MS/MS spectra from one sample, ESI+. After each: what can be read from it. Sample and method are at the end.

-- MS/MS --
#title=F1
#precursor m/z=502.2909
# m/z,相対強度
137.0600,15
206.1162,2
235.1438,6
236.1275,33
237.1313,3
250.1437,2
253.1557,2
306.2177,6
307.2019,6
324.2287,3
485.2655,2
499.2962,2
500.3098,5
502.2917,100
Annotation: Best ion formula, uncertain: C27H40N3O6+. Eluted at 163 s.
Fragment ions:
- 502.2917: C27H40N3O6+ (precursor)
- 485.2655: C27H37N2O6+ loss of NH3
- 324.2287: C17H30N3O3+
- 307.2019: C17H27N2O3+
- 306.2177: C17H28N3O2+
- 253.1557: C13H21N2O3+
- 250.1437: C14H20NO3+
- 236.1275: C13H18NO3+
- 235.1438: C13H19N2O2+
- 206.1162: C12H16NO2+
- 137.0600: C8H9O2+
Possible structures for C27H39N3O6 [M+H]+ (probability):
- COc1cc(CCC(=O)NCCCN(CCCCN)C(=O)CCc2ccc(O)c(OC)c2)ccc1O (in silico) 9%
- COc1cc(CCC(=O)NCCCCNCCCNC(=O)CCc2ccc(O)c(OC)c2)ccc1O (in silico) 4%
- not listed 87%

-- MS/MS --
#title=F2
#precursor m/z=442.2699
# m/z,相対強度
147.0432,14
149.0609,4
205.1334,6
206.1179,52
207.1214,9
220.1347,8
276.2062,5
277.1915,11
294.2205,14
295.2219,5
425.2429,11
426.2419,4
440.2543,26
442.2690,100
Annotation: C25H36N3O4+; most likely C25H35N3O4 as [M+H]+. No structure assigned. Class: Phenols. Eluted at 163 s.
Fragment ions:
- 442.2690: C25H36N3O4+ (precursor)
- 425.2429: C25H33N2O4+ loss of NH3
- 294.2205: C21H28N+
- 277.1915: C16H25N2O2+
- 276.2062: C16H26N3O+
- 206.1179: C12H16NO2+
- 205.1334: C12H17N2O+
- 147.0432: C9H7O2+
Possible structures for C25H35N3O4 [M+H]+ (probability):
- NCCCCN(CCCNC(=O)CCc1ccc(O)cc1)C(=O)CCc1ccc(O)cc1 (in silico) 11%
- O=C(CCc1ccc(O)cc1)NCCCCNCCCNC(=O)CCc1ccc(O)cc1 (in silico) 5%
- not listed 84%

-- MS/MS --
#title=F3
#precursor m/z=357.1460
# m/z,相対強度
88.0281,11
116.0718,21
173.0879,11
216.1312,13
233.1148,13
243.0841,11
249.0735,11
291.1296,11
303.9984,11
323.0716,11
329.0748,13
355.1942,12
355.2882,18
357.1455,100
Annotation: Best ion formula, uncertain: C19H21N2O5+. This scan alone may not settle the call. Eluted at 164 s.

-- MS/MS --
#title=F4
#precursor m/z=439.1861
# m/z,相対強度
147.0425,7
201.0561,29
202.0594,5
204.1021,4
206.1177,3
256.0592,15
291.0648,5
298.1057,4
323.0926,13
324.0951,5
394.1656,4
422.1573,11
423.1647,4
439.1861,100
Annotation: C24H27N2O6+; most likely C24H26N2O6 as [M+H]+. No structure assigned. Eluted at 167 s.
Fragment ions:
- 439.1861: C24H27N2O6+ (precursor)
- 423.1647: C24H25NO6+•
- 422.1573: C24H24NO6+ loss of NH3
- 394.1656: C23H24NO5+ loss of CH3NO
- 323.0926: C19H15O5+
- 298.1057: C17H16NO4+
- 291.0648: C18H11O4+
- 256.0592: C14H10NO4+
- 206.1177: C12H16NO2+
- 204.1021: C12H14NO2+

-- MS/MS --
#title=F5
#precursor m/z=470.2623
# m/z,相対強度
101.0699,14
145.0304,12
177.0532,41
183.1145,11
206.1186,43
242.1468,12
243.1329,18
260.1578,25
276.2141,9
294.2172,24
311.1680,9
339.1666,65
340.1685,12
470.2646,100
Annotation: Best ion formula, uncertain: C26H36N3O5+. This scan alone may not settle the call. Eluted at 168 s.
Fragment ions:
- 470.2646: C26H36N3O5+ (precursor)
- 311.1680: C23H21N+•
- 294.2172: C16H28N3O2+
- 243.1329: C11H19N2O4+
- 206.1186: C12H16NO2+
- 177.0532: C8H7N3O2+•
- 101.0699: C4H9N2O+

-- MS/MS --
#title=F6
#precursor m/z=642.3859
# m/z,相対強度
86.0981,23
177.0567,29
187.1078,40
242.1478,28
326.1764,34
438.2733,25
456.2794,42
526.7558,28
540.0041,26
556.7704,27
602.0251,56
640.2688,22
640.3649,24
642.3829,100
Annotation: Best ion formula, uncertain: C29H52N7O9+. This scan alone may not settle the call. Eluted at 168 s.
Fragment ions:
- 642.3829: C29H52N7O9+ (precursor)
- 242.1478: C9H18N6O2+•
- 187.1078: C8H15N2O3+
- 177.0567: C13H7N+•

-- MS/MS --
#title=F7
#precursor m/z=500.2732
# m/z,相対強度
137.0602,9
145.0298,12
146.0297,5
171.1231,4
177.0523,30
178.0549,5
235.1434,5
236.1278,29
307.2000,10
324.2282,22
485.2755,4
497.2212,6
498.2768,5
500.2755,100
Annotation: Best ion formula, uncertain: C27H38N3O6+. Eluted at 169 s.
Fragment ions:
- 500.2755: C27H38N3O6+ (precursor)
- 324.2282: C17H30N3O3+
- 307.2000: C17H27N2O3+
- 236.1278: C13H18NO3+
- 235.1434: C13H19N2O2+
- 177.0523: C8H7N3O2+•
- 137.0602: C8H9O2+
Possible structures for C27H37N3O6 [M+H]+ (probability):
- COc1cc(C=CC(=O)NCCCCNCCCNC(=O)CCc2ccc(O)c(OC)c2)ccc1O (in silico) 11%
- not listed 89%

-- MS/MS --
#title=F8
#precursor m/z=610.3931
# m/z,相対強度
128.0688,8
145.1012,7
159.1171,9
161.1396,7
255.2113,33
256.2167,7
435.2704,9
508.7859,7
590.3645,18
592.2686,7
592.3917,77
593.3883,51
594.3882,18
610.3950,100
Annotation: Best ion formula, uncertain: C33H56NO9+. Eluted at 170 s.

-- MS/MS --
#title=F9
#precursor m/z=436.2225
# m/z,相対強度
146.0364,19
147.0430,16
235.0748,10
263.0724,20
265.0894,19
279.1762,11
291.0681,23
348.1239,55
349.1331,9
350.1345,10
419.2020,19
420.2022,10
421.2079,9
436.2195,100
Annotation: Best ion formula, uncertain: C25H30N3O4+. This scan alone may not settle the call. Eluted at 172 s.

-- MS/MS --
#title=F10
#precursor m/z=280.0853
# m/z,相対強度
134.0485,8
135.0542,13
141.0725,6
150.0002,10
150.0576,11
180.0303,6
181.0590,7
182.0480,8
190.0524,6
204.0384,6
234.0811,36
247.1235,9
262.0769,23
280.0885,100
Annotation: No confident formula. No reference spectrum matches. Eluted at 175 s.

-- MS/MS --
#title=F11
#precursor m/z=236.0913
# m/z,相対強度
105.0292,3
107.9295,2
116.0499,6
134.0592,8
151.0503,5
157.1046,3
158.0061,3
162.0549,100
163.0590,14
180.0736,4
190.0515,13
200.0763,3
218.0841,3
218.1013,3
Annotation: C12H14NO4+; most likely C12H13NO4 as [M+H]+. No structure assigned. This scan alone may not settle the call. Eluted at 176 s.
Fragment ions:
- 162.0549: C9H8NO2+ loss of C3H6O2
- 134.0592: C8H8NO+
- 116.0499: C8H6N+

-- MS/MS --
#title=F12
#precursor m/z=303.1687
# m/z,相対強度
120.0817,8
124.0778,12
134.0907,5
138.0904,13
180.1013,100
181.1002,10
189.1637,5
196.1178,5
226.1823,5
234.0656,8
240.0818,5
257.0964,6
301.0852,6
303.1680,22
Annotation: C17H23N2O3+; most likely C17H22N2O3 as [M+H]+. No structure assigned. This scan alone may not settle the call. Eluted at 177 s.
Fragment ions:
- 303.1680: C17H23N2O3+ (precursor)
- 189.1637: C14H21+
- 181.1002: C14H13+
- 180.1013: C10H14NO2+
- 138.0904: C8H12NO+
- 120.0817: C8H10N+

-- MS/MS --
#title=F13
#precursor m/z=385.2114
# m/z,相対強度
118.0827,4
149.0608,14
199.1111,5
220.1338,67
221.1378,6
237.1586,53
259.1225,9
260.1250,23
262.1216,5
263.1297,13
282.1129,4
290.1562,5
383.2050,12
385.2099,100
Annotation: Best ion formula, uncertain: C22H29N2O4+. Eluted at 180 s.
Fragment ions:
- 385.2099: C22H29N2O4+ (precursor)
- 282.1129: C17H16NO3+
- 263.1297: C18H17NO+•
- 237.1586: C13H21N2O2+
- 220.1338: C13H18NO2+
- 199.1111: C14H15O+

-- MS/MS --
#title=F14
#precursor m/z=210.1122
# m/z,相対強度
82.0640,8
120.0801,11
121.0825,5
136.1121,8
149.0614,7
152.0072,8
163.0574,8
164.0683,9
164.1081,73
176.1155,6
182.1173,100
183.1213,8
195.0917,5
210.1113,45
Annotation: The ion is C11H16NO3+. This scan alone may not settle the call. Eluted at 181 s.
Fragment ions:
- 210.1113: C11H16NO3+ (precursor)
- 182.1173: C10H16NO2+ loss of CO
- 136.1121: C9H14N+ loss of C2H2O3
- 120.0801: C8H10N+ loss of C3H6O3
- 82.0640: C5H8N+

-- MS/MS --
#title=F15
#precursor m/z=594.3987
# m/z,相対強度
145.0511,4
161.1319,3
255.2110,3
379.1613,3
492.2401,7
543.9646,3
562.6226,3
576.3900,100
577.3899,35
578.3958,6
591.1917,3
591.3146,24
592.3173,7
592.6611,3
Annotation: Best ion formula, uncertain: C33H56NO8+. Eluted at 182 s.
Fragment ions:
- 576.3900: C33H54NO7+ loss of H2O

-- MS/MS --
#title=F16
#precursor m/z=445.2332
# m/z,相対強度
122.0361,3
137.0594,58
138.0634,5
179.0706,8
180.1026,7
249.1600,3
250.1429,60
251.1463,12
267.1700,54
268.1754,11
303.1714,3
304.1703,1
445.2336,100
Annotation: [M+H]+ of C24H32N2O6; best candidate, uncertain: JBIR-94, COc1cc(CCC(=O)NCCCCNC(=O)CCc2ccc(O)c(OC)c2)ccc1O. Class: Phenols. Eluted at 187 s.
Fragment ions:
- 445.2336: C24H33N2O6+ (precursor)
- 303.1714: C17H23N2O3+
- 267.1700: C14H23N2O3+
- 250.1429: C14H20NO3+
- 249.1600: C14H21N2O2+
- 180.1026: C10H14NO2+
- 179.0706: C10H11O3+
- 137.0594: C8H9O2+
Possible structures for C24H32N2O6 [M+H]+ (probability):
- JBIR-94, COc1cc(CCC(=O)NCCCCNC(=O)CCc2ccc(O)c(OC)c2)ccc1O 66%
- not listed 34%

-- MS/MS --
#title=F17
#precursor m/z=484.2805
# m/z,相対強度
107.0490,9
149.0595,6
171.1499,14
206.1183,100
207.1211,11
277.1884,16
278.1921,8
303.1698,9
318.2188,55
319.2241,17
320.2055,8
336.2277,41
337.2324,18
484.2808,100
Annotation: [M+H]+ of C27H37N3O5; best candidate, uncertain: CC(=O)NCCCCN(CCCNC(=O)CCc1ccc(O)cc1)C(=O)CCc1ccc(O)cc1. Eluted at 187 s.
Fragment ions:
- 484.2808: C27H38N3O5+ (precursor)
- 336.2277: C18H30N3O3+
- 303.1698: C17H23N2O3+
- 206.1183: C12H16NO2+
- 171.1499: C9H19N2O+
- 149.0595: C9H9O2+
- 107.0490: C7H7O+
Possible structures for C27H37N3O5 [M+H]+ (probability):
- CC(=O)NCCCCN(CCCNC(=O)CCc1ccc(O)cc1)C(=O)CCc1ccc(O)cc1 62%
- not listed 38%

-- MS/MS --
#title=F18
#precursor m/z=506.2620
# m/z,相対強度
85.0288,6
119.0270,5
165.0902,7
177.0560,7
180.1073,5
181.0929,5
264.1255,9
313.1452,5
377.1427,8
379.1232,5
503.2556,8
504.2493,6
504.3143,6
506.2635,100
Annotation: The ion is C27H37N3NaO5+. Another ion of the same compound would help confirm this. Eluted at 187 s.

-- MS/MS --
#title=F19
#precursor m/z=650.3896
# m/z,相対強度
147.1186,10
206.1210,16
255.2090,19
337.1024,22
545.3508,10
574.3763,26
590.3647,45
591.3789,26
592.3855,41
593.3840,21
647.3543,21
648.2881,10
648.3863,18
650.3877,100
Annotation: No confident formula. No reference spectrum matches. Eluted at 190 s.

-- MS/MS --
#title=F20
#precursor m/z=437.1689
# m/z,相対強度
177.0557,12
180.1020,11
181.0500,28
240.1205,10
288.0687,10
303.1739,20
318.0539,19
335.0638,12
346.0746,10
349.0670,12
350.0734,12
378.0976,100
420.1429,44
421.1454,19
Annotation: Best ion formula, uncertain: C24H25N2O6+. This scan alone may not settle the call. Eluted at 190 s.
Fragment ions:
- 420.1429: C24H22NO6+ loss of NH3
- 378.0976: C21H16NO6+ loss of C3H9N
- 335.0638: C18H11N2O5+
- 318.0539: C19H10O5+•
- 303.1739: C22H23O+
- 181.0500: C9H9O4+
- 180.1020: C10H14NO2+

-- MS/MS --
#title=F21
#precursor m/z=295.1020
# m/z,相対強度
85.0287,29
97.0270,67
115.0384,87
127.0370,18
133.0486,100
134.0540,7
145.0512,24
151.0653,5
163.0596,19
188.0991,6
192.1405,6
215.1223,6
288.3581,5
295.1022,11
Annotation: C11H19O9+; most likely C11H18O9 as [M+H]+. No structure assigned. This scan alone may not settle the call. Eluted at 192 s.
Fragment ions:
- 295.1022: C11H19O9+ (precursor)
- 163.0596: C6H11O5+
- 133.0486: C5H9O4+
- 115.0384: C5H7O3+
- 85.0287: C4H5O2+
Possible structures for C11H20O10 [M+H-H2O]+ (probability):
- Vicianose, OC1COC(OCC2OC(O)C(O)C(O)C2O)C(O)C1O 10%
- not listed 90%

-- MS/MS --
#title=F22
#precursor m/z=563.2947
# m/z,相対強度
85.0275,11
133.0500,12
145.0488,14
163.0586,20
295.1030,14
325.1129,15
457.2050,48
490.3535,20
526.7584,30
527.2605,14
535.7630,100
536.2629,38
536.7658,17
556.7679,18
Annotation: No confident formula. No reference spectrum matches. Eluted at 192 s.

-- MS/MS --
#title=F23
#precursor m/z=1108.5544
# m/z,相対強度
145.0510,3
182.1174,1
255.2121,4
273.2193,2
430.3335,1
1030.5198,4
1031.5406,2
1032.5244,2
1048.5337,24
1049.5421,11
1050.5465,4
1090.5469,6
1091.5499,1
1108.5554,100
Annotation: Best ion formula, uncertain: C52H86NO24+. This scan alone may not settle the call. Eluted at 193 s.
Fragment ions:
- 1108.5554: C52H86NO24+ (precursor)
- 1090.5469: C52H84NO23+ loss of H2O
- 1049.5421: C50H83NO22+•
- 1048.5337: C50H82NO22+ loss of C2H4O2
- 1032.5244: C46H82NO24+ loss of C6H4
- 1031.5406: C51H83O21+ loss of CH3NO3
- 1030.5198: C50H80NO21+ loss of C2H6O3
- 430.3335: C27H44NO3+
- 273.2193: C19H29O+
- 255.2121: C19H27+
- 182.1174: C10H16NO2+
- 145.0510: C9H7NO+•

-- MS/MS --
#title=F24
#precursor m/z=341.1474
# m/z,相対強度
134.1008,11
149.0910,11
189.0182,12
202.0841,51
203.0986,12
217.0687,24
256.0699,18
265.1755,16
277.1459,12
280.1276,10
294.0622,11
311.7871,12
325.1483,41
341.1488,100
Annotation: Best ion formula, uncertain: C17H22N2NaO4+. This scan alone may not settle the call. Eluted at 194 s.

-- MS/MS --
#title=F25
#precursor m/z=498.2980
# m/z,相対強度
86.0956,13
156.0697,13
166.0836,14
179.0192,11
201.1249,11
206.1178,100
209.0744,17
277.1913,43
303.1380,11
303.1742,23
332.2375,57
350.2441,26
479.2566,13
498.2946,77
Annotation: Low-mass fragments fit 86.0956 C5H12N+. No confident formula. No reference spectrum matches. Eluted at 198 s.

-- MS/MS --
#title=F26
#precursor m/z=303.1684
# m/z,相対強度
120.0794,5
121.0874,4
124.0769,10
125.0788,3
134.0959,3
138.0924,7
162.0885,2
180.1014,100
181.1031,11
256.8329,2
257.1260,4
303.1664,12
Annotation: C17H23N2O3+; most likely C17H22N2O3 as [M+H]+. No structure assigned. This scan alone may not settle the call. Eluted at 198 s.
Fragment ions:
- 180.1014: C10H14NO2+

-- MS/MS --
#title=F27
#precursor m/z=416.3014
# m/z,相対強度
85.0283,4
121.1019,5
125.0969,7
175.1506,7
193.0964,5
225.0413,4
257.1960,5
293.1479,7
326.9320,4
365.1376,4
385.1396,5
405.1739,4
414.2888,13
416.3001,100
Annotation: Low-mass fragments fit 125.0969 C8H13O+, 121.1019 C9H13+, 85.0283 C4H5O2+. No confident formula. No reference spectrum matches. Eluted at 199 s.

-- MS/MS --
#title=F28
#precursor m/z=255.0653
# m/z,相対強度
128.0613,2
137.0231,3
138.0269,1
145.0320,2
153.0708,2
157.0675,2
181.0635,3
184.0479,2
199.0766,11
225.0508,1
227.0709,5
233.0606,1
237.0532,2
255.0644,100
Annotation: The ion is C15H11O4+. Eluted at 200 s.

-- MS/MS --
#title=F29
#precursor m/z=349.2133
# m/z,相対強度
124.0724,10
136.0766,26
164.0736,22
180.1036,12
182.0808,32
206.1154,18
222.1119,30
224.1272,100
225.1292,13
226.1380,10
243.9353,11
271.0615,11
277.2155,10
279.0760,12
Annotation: C19H29N2O4+; most likely C19H28N2O4 as [M+H]+. No structure assigned. Eluted at 204 s.
Fragment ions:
- 277.2155: C18H29O2+ loss of CN2O2
- 224.1272: C12H18NO3+
- 222.1119: C12H16NO3+
- 182.0808: C9H12NO3+
- 136.0766: C8H10NO+

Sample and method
Organism or sample type: Homo sapiens
Acquired on: impact
This injection: clinical group: healthy; time: day 2; method: C18 reverse phase, ESI positive, Maxis Impact HD; material: feces; extract: ethanol-water (9:1)
Project: Malawi Legume Study
